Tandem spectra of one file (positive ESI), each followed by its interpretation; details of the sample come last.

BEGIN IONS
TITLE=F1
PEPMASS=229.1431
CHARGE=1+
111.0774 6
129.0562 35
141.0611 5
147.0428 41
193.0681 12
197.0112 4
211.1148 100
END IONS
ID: Tentative composition C12H21O4+. A better scan would help confirm this. Some main peaks are unassigned, so the spectrum may be mixed. Observed at 19.9 min.

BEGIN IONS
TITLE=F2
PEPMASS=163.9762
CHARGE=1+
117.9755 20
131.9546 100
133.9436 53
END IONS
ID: Likely inorganic or metal-containing ion. A better scan would help confirm this. Estimated probability 0.73. Observed at 19.9 min.

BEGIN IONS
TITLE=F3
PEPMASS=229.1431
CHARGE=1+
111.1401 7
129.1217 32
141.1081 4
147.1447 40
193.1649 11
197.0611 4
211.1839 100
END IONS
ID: Tentative composition C12H21O4+. A better scan would help confirm this. Some main peaks are unassigned, so the spectrum may be mixed. Observed at 19.9 min.

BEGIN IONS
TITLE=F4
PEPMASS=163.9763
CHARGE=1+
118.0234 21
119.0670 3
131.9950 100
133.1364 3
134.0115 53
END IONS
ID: Likely inorganic or metal-containing ion. A better scan would help confirm this. Estimated probability 0.76. Observed at 19.9 min.

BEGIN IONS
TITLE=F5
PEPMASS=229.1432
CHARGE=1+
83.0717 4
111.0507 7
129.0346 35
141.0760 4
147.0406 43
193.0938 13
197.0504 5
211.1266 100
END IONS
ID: Tentative composition C12H21O4+. A better scan would help confirm this. Some main peaks are unassigned, so the spectrum may be mixed. Observed at 19.9 min.

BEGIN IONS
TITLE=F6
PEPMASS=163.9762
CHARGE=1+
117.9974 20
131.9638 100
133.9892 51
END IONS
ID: Probably not a sample metabolite as such: iron adduct ion, FeC3H8O4+. A better scan would help confirm this. Estimated probability 0.89. Observed at 19.9 min.

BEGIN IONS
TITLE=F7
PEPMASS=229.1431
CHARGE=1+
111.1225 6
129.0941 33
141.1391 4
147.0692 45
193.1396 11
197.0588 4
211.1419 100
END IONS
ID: Tentative composition C12H21O4+. A better scan would help confirm this. Some main peaks are unassigned, so the spectrum may be mixed. Observed at 19.9 min.

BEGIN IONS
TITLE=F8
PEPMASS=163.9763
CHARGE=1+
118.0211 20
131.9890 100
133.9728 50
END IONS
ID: Likely inorganic or metal-containing ion. A better scan would help confirm this. Estimated probability 0.78. Observed at 20.0 min.

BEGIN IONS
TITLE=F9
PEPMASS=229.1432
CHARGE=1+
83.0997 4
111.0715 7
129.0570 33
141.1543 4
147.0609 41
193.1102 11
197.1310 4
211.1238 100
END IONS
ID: Tentative composition C12H21O4+. A better scan would help confirm this. Some main peaks are unassigned, so the spectrum may be mixed. Observed at 20.0 min.

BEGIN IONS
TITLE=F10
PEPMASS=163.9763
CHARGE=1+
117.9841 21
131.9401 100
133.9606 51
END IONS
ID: Likely inorganic or metal-containing ion. A better scan would help confirm this. Estimated probability 0.71. Observed at 20.0 min.

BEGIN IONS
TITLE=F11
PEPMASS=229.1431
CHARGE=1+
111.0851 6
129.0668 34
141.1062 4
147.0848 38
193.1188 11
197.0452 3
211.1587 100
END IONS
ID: Tentative composition C12H21O4+. A better scan would help confirm this. Some main peaks are unassigned, so the spectrum may be mixed. Observed at 20.0 min.

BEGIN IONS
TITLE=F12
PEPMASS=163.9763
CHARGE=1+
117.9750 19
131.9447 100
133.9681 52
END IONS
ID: Likely inorganic or metal-containing ion. A better scan would help confirm this. Estimated probability 0.70. Observed at 20.0 min.

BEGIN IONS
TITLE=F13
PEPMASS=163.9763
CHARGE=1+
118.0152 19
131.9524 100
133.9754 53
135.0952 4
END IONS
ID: Likely inorganic or metal-containing ion. A better scan would help confirm this. Estimated probability 0.77. Observed at 20.0 min.

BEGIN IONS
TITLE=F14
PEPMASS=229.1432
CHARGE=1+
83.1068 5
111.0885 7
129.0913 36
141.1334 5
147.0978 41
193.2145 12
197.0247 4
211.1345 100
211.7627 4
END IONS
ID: Tentative composition C12H21O4+. A better scan would help confirm this. Estimated probability 0.68. Observed at 20.0 min.

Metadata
Source: Homo sapiens
Instrument: LTQ Orbitrap Velos (Thermo Scientific)
Material: maternal plasma
Dataset: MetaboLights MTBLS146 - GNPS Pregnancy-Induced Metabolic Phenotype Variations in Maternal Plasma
